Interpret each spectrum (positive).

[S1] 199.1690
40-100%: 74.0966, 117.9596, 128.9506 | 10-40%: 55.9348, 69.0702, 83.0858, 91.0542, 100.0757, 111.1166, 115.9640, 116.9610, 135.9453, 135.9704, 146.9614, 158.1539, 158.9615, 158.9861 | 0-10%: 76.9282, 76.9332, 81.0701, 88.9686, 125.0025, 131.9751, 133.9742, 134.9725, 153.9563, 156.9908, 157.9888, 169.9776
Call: C12H23O2+; most likely C12H22O2 as [M+H]+. No structure assigned. Much of the strong signal is not assigned to this ion. tR 433 s.

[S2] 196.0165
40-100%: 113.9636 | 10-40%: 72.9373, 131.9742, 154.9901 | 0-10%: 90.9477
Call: Likely inorganic or metal-containing ion. tR 433 s.

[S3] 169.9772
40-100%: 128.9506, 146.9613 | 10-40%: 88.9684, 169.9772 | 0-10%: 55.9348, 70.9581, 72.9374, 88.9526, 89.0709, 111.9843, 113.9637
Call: Likely inorganic or metal-containing ion. tR 434 s.

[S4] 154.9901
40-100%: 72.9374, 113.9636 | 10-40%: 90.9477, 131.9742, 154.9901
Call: Likely inorganic or metal-containing ion. tR 435 s.

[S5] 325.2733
40-100%: 57.0704 [C4H9+], 67.0545 [C5H7+], 69.0701 [C5H9+], 71.0858 [C5H11+], 81.0700 [C6H9+], 83.0856 [C6H11+], 95.0855 [C7H11+], 97.1011 [C7H13+], 109.1012 [C8H13+], 121.1013 [C9H13+], 135.1167 [C10H15+ (loss of C10H22O3)] | 10-40%: 55.0547 [C4H7+], 79.0545 [C6H7+], 85.1013 [C6H13+], 93.0699 [C7H9+], 97.0647 [C6H9O+], 107.0855 [C8H11+], 111.0805 [C7H11O+], 111.1170 [C8H15+], 123.1168 [C9H15+], 125.0956 [C8H13O+], 133.1007 [C10H13+ (loss of C10H24O3)], 139.1117 [C9H15O+ (loss of C11H22O2)], 149.1325 [C11H17+ (loss of C9H20O3)], 153.1267 [C10H17O+ (loss of C10H20O2)], 163.1479 [C12H19+ (loss of C8H18O3)], 167.1433 [C11H19O+ (loss of C9H18O2)], 177.1637 [C13H21+ (loss of C7H16O3)], 191.1795 [C14H23+ (loss of C6H14O3)], 247.2414 [C18H31+ (loss of C2H6O3)], 265.2519 [C18H33O+ (loss of C2H4O2)], 307.2620 [C20H35O2+ (loss of H2O)] | 0-10%: 115.0753 [C6H11O2+], 137.1322 [C10H17+ (loss of C10H20O3)], 175.1485 [C13H19+ (loss of C7H18O3)], 181.1586 [C12H21O+ (loss of C8H16O2)]
Call: C20H37O3+; most likely C20H38O4 as [M+H-H2O]+. No structure assigned. Class: Glycerolipids. tR 435 s.

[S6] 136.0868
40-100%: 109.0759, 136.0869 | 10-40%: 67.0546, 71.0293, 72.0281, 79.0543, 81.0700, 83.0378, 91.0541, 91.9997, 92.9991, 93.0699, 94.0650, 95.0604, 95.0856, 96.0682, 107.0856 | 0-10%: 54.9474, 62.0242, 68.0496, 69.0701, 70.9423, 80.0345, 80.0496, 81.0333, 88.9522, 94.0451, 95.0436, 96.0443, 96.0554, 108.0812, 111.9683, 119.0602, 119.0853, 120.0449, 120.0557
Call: Ion formula C7H10N3+; adduct and structure open. tR 436 s.

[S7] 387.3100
40-100%: 57.0339 [C3H5O+], 57.0703 [C4H9+], 71.0858 [C5H11+], 75.0443 [C3H7O2+], 95.0855 [C7H11+] | 10-40%: 67.0546 [C5H7+], 69.0703 [C5H9+], 81.0701 [C6H9+], 83.0857 [C6H11+], 85.1013 [C6H13+], 97.1010 [C7H13+], 109.1011 [C8H13+], 123.1166 [C9H15+], 131.0703 [C6H11O3+], 239.2370 [C16H31O+ (loss of C6H12O4)], 346.2278 | 0-10%: 55.0547 [C4H7+], 137.1326 [C10H17+], 313.2734 [C19H37O3+ (loss of C3H6O2)], 345.2247, 387.3138 [C22H43O5+ precursor]
Call: C22H43O5+; most likely C22H42O5 as [M+H]+. No structure assigned. tR 436 s.

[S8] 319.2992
40-100%: 67.0545 [C5H7+], 81.0700 [C6H9+], 95.0855 [C7H11+], 109.1011 [C8H13+], 180.1220, 299.2365, 319.2989 [C22H39O+ precursor] | 10-40%: 69.0701 [C5H9+], 83.0856 [C6H11+], 97.1013 [C7H13+], 121.1010 [C9H13+ (loss of C13H26O)], 123.1167 [C9H15+ (loss of C13H24O)], 135.1166 [C10H15+ (loss of C12H24O)], 137.1322 [C10H17+ (loss of C12H22O)], 169.1159, 255.1267, 299.7382, 301.2883 [C22H37+ (loss of H2O)] | 0-10%: 55.0548 [C4H7+], 57.0703 [C4H9+], 71.0858 [C5H11+], 79.0542 [C6H7+], 93.0701 [C7H9+], 105.0696 [C8H9+], 107.0855 [C8H11+], 119.0852 [C9H11+], 133.1010 [C10H13+ (loss of C12H26O)], 147.1167 [C11H15+ (loss of C11H24O)], 149.1321 [C11H17+ (loss of C11H22O)], 151.1477 [C11H19+ (loss of C11H20O)], 161.1324 [C12H17+ (loss of C10H22O)], 165.1637 [C12H21+ (loss of C10H18O)], 175.0563, 175.1478 [C13H19+ (loss of C9H20O)], 189.1275, 272.8544
Call: Best ion formula, uncertain: C22H39O+. tR 437 s.

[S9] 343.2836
40-100%: 81.0700 [C6H9+], 84.9599, 95.0856 [C7H11+], 256.8824 | 10-40%: 53.0455, 57.0704 [C4H9+], 67.0548 [C5H7+], 67.9347, 71.0861 [C5H11+], 79.0540 [C6H7+], 83.0856 [C6H11+], 97.1011 [C7H13+], 107.0852 [C8H11+], 109.1012 [C8H13+], 111.0809 [C7H11O+], 114.1557, 121.1010 [C9H13+], 141.1438, 145.0810, 147.1154, 159.0651 [C7H11O4+ (loss of C13H28)], 182.1191, 270.0659, 280.1575, 329.1778
Call: C20H39O4+; most likely C20H38O4 as [M+H]+. No structure assigned. tR 437 s.

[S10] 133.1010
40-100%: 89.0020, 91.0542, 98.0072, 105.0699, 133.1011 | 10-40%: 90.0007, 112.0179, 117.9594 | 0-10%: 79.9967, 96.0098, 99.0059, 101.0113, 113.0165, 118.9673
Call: Ion formula C10H13+; adduct and structure open. Much of the strong signal is not assigned to this ion. tR 438 s.

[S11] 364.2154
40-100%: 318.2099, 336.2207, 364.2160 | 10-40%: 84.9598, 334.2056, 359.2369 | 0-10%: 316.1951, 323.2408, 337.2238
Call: Precursor loses CO to 336.2207, CH2O to 334.2056, CH2O2 to 318.2099. Candidate ion formulas, none certain: C17H34NO5S+, score 0.82. Top candidate: [M+H]+ of C17H33NO5S. If C17H34NO5S+: peaks explained: 336.2207 C16H34NO4S+, 334.2056 C16H32NO4S+, 318.2099 C16H32NO3S+, 316.1951 C16H30NO3S+. tR 438 s.

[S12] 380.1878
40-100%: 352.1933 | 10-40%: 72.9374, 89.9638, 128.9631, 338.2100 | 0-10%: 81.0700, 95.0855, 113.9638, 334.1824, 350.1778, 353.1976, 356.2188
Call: Precursor loses CO to 352.1933. Candidate ion formulas, none certain: C20H30NO4S+, score 0.66. Top candidate: [M+H]+ of C20H29NO4S. If C20H30NO4S+: fragment formulas: 352.1933 C19H30NO3S+, 350.1778 C19H28NO3S+, 334.1824 C19H28NO2S+, 128.9631 C4HO3S+, 113.9638 C3NO2S+, 95.0855 C7H11+, 89.9638 CNO2S+, 81.0700 C6H9+. tR 439 s.

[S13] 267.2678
40-100%: 81.0700 [C6H9+ (loss of C12H26O)], 83.0857 [C6H11+ (loss of C12H24O)], 95.0855 [C7H11+ (loss of C11H24O)], 97.1012 [C7H13+ (loss of C11H22O)], 109.1012 [C8H13+ (loss of C10H22O)] | 10-40%: 55.0547 [C4H7+], 57.0703 [C4H9+], 67.0546 [C5H7+], 69.0702 [C5H9+ (loss of C13H26O)], 71.0495 [C4H7O+ (loss of C14H28)], 71.0857 [C5H11+ (loss of C13H24O)], 85.1013 [C6H13+ (loss of C12H22O)], 111.1168 [C8H15+ (loss of C10H20O)], 123.1167 [C9H15+ (loss of C9H20O)], 239.2368 [C16H31O+ (loss of C2H4)] | 0-10%: 85.0649 [C5H9O+ (loss of C13H26)], 93.0700 [C7H9+ (loss of C11H26O)], 121.1011 [C9H13+ (loss of C9H22O)], 137.1327 [C10H17+ (loss of C8H18O)], 149.1323, 151.1480 [C11H19+ (loss of C7H16O)], 220.9066, 249.2578 [C18H33+ (loss of H2O)]
Call: Ion formula C18H35O+; adduct and structure open. tR 440 s.

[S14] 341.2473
40-100%: 69.0701 [C5H9+], 81.0699 [C6H9+], 298.2719, 309.2198, 341.2477 [C23H33O2+ precursor] | 10-40%: 55.0548 [C4H7+], 60.0448, 67.0546 [C5H7+], 79.0545 [C6H7+], 83.0856 [C6H11+], 91.0544 [C7H7+], 93.0698 [C7H9+], 95.0855 [C7H11+], 97.1010 [C7H13+], 105.0696 [C8H9+], 109.1013 [C8H13+], 117.0698 [C9H9+], 119.0856 [C9H11+], 121.1010 [C9H13+], 123.1167 [C9H15+], 131.0855 [C10H11+], 133.1012 [C10H13+], 143.0855 [C11H11+ (loss of C12H22O2)], 145.1010 [C11H13+ (loss of C12H20O2)], 157.1013 [C12H13+ (loss of C11H20O2)], 159.1171 [C12H15+ (loss of C11H18O2)], 161.1326 [C12H17+ (loss of C11H16O2)], 169.1013 [C13H13+ (loss of C10H20O2)], 171.1166 [C13H15+ (loss of C10H18O2)], 183.1174 [C14H15+ (loss of C9H18O2)], 185.1326 [C14H17+ (loss of C9H16O2)], 199.1484 [C15H19+ (loss of C8H14O2)], 267.2111 [C20H27+ (loss of C3H6O2)], 280.2636, 291.2104 [C22H27+ (loss of CH6O2)], 299.2396
Call: A weak lead: FA 22:6;O methyl ester, C23H34O3, [M+H-H2O]+. This scan alone may not settle the call. tR 441 s.

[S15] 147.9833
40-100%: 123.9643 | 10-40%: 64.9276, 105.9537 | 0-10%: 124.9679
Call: Likely inorganic or metal-containing ion. tR 441 s.

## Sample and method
Organism or sample type: Mus musculus
Mass spectrometer: Q Exactive
Extract: methanol-water (4:1)
Health: healthy
Method: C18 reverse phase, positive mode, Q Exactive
Treatment: control (no sleep deprivation)
Strain: C57BL/6N
Material: serum
Dataset: ONR Primary - plasma
